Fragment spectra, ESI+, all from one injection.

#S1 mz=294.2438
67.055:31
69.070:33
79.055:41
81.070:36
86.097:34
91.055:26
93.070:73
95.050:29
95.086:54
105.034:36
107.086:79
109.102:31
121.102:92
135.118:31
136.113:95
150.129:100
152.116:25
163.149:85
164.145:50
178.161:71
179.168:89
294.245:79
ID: Small ions: 107.086 C8H11+, 95.086 C7H11+, 95.050 C6H7O+, 93.070 C7H9+, 91.055 C7H7+, 86.097 C5H12N+, 81.070 C6H9+, 79.055 C6H7+, 69.070 C5H9+, 67.055 C5H7+. Eluted at 436 s.

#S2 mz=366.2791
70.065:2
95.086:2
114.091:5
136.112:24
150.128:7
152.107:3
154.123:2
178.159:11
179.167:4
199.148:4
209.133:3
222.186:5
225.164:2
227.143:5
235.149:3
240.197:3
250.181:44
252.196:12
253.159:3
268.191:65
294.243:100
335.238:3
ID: Small ions: 150.128 C10H16N+, 136.112 C9H14N+. Eluted at 440 s.

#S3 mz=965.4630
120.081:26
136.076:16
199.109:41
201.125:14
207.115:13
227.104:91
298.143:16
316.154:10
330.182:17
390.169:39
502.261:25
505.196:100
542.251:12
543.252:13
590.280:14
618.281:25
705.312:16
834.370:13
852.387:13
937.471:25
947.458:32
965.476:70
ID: Small ions: 136.076 C8H10NO+, 120.081 C8H10N+. Eluted at 433 s.

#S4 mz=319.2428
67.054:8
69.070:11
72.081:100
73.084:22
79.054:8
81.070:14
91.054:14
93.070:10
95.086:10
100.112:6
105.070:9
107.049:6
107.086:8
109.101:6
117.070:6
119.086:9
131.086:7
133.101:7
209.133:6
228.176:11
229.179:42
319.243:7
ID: Best ion formula, uncertain: C24H31+. Possibly formed in the source. Much of the strong signal is not assigned to this ion. Eluted at 443 s.

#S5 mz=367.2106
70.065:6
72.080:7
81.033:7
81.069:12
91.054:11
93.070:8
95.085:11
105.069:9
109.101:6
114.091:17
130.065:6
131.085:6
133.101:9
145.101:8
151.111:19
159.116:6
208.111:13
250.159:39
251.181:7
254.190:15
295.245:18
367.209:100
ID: Small ions: 159.116 C12H15+, 145.101 C11H13+, 133.101 C10H13+, 130.065 C9H8N+, 109.101 C8H13+, 105.069 C8H9+, 95.085 C7H11+, 93.070 C7H9+, 91.054 C7H7+, 81.069 C6H9+, 72.080 C4H10N+, 70.065 C4H8N+. Eluted at 453 s.

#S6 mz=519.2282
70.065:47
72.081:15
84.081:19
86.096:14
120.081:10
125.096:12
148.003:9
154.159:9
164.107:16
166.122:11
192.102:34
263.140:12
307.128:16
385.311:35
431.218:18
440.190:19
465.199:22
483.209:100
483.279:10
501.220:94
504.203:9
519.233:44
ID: Small ions: 164.107 C10H14NO+, 154.159 C10H20N+, 125.096 C8H13O+, 120.081 C8H10N+, 86.096 C5H12N+, 84.081 C5H10N+, 72.081 C4H10N+, 70.065 C4H8N+. Eluted at 452 s.

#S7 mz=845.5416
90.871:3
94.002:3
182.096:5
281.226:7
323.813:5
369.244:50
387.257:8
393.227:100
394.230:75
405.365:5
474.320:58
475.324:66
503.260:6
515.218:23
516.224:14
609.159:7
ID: Best ion formula, uncertain: C48H77O12+. Eluted at 436 s.
Peak assignments: 281.226 = C21H29+; 369.244 = C24H33O3+; 393.227 = C22H33O6+; 394.230 = C29H30O+•

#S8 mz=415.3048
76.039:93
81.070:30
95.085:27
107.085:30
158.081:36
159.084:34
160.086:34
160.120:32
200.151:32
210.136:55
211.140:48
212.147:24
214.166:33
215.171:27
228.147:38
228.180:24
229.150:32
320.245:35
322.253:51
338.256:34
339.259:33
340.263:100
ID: Small ions: 107.085 C8H11+, 95.085 C7H11+, 81.070 C6H9+, 76.039 C2H6NO2+. Eluted at 446 s.

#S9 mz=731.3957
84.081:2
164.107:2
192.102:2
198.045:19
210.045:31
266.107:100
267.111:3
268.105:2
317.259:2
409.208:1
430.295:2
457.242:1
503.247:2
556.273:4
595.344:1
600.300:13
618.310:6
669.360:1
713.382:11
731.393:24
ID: Formula candidates: C39H61N2O7P2+ 0.11. Eluted at 439 s.

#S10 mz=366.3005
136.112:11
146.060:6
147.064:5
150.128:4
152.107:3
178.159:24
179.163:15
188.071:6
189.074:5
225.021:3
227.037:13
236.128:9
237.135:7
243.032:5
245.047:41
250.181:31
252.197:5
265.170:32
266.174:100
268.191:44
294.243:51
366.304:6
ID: Ion formula C22H40NO3+; adduct and structure open. This scan alone may not settle the call. Eluted at 437 s.

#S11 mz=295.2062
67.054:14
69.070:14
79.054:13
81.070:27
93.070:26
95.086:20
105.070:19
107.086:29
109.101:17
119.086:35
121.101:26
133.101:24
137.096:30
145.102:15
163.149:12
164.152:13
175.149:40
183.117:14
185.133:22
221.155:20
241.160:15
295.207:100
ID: Formula candidates: C21H27O+ 0.77. Under C21H27O+: main product ions: 185.133 C14H17+, 183.117 C14H15+, 175.149 C13H19+, 163.149 C12H19+, 145.102 C11H13+, 137.096 C9H13O+, 133.101 C10H13+, 121.101 C9H13+, 119.086 C9H11+, 109.101 C8H13+, 107.086 C8H11+, 105.070 C8H9+, 95.086 C7H11+, 93.070 C7H9+, 81.070 C6H9+, 79.054 C6H7+, 69.070 C5H9+, 67.054 C5H7+. Eluted at 449 s.

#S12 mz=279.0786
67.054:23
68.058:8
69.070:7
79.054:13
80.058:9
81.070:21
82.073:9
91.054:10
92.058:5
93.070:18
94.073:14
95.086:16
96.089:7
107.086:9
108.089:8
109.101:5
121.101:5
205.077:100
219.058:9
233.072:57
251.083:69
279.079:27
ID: Losses from the precursor: CO to 251.083, CH2O2 to 233.072, C2H2O3 to 205.077. Formula candidates: C14H16O4P+ 0.62. The first would be C14H15O4P as [M+H]+. Under C14H16O4P+: fragment formulas: 251.083 C13H16O3P+, 121.101 C9H13+, 109.101 C8H13+, 107.086 C8H11+, 95.086 C7H11+, 93.070 C7H9+, 91.054 C7H7+, 81.070 C6H9+, 79.054 C6H7+, 69.070 C5H9+, 67.054 C5H7+. Eluted at 432 s.

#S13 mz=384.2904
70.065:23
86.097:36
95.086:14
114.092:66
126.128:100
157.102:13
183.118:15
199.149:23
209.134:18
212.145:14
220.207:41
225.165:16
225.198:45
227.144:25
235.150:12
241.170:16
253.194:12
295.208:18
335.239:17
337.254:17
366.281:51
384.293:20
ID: Best ion formula, uncertain: C25H38NO2+. Eluted at 441 s.

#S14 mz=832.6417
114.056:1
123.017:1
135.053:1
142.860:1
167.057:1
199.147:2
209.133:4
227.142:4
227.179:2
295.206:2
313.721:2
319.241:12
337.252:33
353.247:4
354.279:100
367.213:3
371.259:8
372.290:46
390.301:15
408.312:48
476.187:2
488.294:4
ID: Ion C48H86N3O8+, likely [2M+NH4]+ of C24H41NO4; structure open. Likely class: Steroids and steroid derivatives. This ion alone may not settle the call. Eluted at 451 s.
Peak assignments: 209.133 = C16H17+; 319.241 = C24H31+; 337.252 = C24H33O+; 353.247 = C24H33O2+; 354.279 = C24H36NO+; 371.259 = C24H35O3+; 372.290 = C24H38NO2+; 390.301 = C24H40NO3+; 408.312 = C24H42NO4+

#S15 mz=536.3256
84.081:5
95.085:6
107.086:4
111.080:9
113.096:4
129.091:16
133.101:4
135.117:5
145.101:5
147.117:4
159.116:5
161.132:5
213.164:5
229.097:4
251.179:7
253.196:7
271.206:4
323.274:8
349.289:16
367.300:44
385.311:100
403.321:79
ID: Best ion formula, uncertain: C26H50NO8S+. Eluted at 441 s.

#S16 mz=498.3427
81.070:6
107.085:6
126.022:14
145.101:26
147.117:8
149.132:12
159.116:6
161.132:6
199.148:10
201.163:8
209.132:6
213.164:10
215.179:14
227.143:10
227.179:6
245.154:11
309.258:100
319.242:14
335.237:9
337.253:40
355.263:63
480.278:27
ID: Ion C27H48NO7+, likely [M+NH4]+ of C27H44O7; structure open. Eluted at 433 s.
Peak assignments: 81.070 = C6H9+; 107.085 = C8H11+; 145.101 = C11H13+; 147.117 = C11H15+; 149.132 = C11H17+; 159.116 = C12H15+; 161.132 = C12H17+; 199.148 = C15H19+; 201.163 = C15H21+; 209.132 = C16H17+; 213.164 = C16H21+; 215.179 = C16H23+; 227.143 = C16H19O+; 227.179 = C17H23+; 245.154 = C16H21O2+; 319.242 = C24H31+ (loss of C3H17NO7); 335.237 = C24H31O+ (loss of C3H17NO6); 337.253 = C24H33O+ (loss of C3H15NO6); 355.263 = C24H35O2+ (loss of C3H13NO5)

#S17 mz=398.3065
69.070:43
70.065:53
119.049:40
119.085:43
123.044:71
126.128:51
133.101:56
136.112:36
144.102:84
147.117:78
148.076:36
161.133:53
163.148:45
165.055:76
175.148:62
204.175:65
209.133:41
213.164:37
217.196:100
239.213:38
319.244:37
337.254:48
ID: Best ion formula, uncertain: C26H40NO2+. This ion alone may not settle the call. Eluted at 437 s.
Peak assignments: 69.070 = C5H9+; 70.065 = C4H8N+; 119.049 = C8H7O+; 119.085 = C9H11+; 123.044 = C7H7O2+; 126.128 = C8H16N+; 133.101 = C10H13+; 136.112 = C9H14N+; 144.102 = C7H14NO2+; 147.117 = C11H15+; 148.076 = C9H10NO+; 161.133 = C12H17+; 163.148 = C12H19+; 175.148 = C13H19+; 204.175 = C14H22N+ (loss of C12H18O2); 209.133 = C16H17+ (loss of C10H23NO2); 213.164 = C16H21+ (loss of C10H19NO2); 217.196 = C16H25+ (loss of C10H15NO2); 337.254 = C24H33O+ (loss of C2H7NO)

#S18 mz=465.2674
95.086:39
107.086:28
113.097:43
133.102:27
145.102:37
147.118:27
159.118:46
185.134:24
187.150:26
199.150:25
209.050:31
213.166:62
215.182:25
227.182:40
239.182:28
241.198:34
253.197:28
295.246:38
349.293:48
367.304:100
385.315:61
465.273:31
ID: Ion formula C26H41O5S+; adduct and structure open. This scan alone may not settle the call. Eluted at 446 s.

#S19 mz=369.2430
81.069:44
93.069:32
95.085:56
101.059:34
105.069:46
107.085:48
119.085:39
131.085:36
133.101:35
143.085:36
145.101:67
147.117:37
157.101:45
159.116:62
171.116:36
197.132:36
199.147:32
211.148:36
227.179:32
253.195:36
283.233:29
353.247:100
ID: Small ions: 171.116 C13H15+, 159.116 C12H15+, 157.101 C12H13+, 147.117 C11H15+, 145.101 C11H13+, 143.085 C11H11+, 133.101 C10H13+, 131.085 C10H11+, 119.085 C9H11+, 107.085 C8H11+, 105.069 C8H9+, 95.085 C7H11+, 93.069 C7H9+, 81.069 C6H9+. Eluted at 435 s.

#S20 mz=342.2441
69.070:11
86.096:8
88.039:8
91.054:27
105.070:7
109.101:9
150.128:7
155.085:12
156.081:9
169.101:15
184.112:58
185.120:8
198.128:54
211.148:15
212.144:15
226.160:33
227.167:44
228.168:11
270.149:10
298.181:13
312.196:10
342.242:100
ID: Ion C22H32NO2+, likely [M+H]+ of C22H31NO2; structure open. Eluted at 452 s.
Peak assignments: 69.070 = C5H9+; 86.096 = C5H12N+; 88.039 = C3H6NO2+; 91.054 = C7H7+; 105.070 = C8H9+; 109.101 = C8H13+; 150.128 = C10H16N+ (loss of C12H16O2); 155.085 = C12H11+ (loss of C10H21NO2); 156.081 = C11H10N+ (loss of C11H22O2); 169.101 = C13H13+ (loss of C9H19NO2); 184.112 = C13H14N+ (loss of C9H18O2); 185.120 = C13H15N+•; 198.128 = C14H16N+ (loss of C8H16O2); 211.148 = C16H19+ (loss of C6H13NO2); 212.144 = C15H18N+ (loss of C7H14O2); 226.160 = C16H20N+ (loss of C6H12O2); 227.167 = C16H21N+•; 270.149 = C17H20NO2+ (loss of C5H12); 298.181 = C19H24NO2+ (loss of C3H8); 312.196 = C20H26NO2+ (loss of C2H6); 342.242 = C22H32NO2+ precursor

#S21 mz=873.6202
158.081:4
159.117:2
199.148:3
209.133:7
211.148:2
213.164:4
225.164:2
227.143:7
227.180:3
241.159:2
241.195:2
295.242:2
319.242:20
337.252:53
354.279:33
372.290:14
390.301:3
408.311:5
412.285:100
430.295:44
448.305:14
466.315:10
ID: Ion C50H85N2O10+, likely [M+NH4]+ of C50H81NO10; structure open. Eluted at 450 s.
Peak assignments: 158.081 = C7H12NO3+; 209.133 = C16H17+; 213.164 = C16H21+; 227.143 = C16H19O+; 319.242 = C24H31+; 337.252 = C24H33O+; 354.279 = C24H36NO+; 372.290 = C24H38NO2+; 408.311 = C24H42NO4+; 412.285 = C26H38NO3+; 430.295 = C26H40NO4+; 448.305 = C26H42NO5+; 466.315 = C26H44NO6+
Structure candidates, most likely first: 0.20 CC(CCC(=O)NCC(=O)OC1CCC2(C)C(C1)CC(O)C1C2CC(O)C2(C)C(C(C)CCC(=O)O)CCC12)C1CCC2C3C(O)CC4CC(O)CCC4(C)C3CC(O)C12C as [M+NH4]+; 0.06 CC(CCC(=O)NC(O)C(O)NC(=O)CCC(C)C1CCC2C3C(O)CC4CC(O)CCC4(C)C3CC(O)C12C)C1CCC2C3C(O)CC4CC(O)CCC4(C)C3CC(O)C12C as [M+H]+ (in silico); 0.05 CC(CCC(=O)OC1CCC2(C)C(C1)CC(O)C1C2CC(O)C2(C)C(C(C)CCC(=O)NCC(=O)O)CCC12)C1CCC2C3C(O)CC4CC(O)CCC4(C)C3CC(O)C12C as [M+NH4]+; 0.69 none of these

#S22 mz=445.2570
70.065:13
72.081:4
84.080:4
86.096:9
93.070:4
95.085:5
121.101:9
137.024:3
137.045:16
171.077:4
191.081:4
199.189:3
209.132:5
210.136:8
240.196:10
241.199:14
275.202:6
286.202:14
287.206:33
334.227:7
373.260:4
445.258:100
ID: Small ions: 121.101 C9H13+, 95.085 C7H11+, 93.070 C7H9+, 86.096 C5H12N+, 84.080 C5H10N+, 72.081 C4H10N+, 70.065 C4H8N+. Eluted at 445 s.

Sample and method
Sample origin: Burkholderia
Acquired on: Orbitrap ID-X
Extract: butanol
Medium: 2S4G
Method: Orbitrap ID-X LC-MS/MS
Data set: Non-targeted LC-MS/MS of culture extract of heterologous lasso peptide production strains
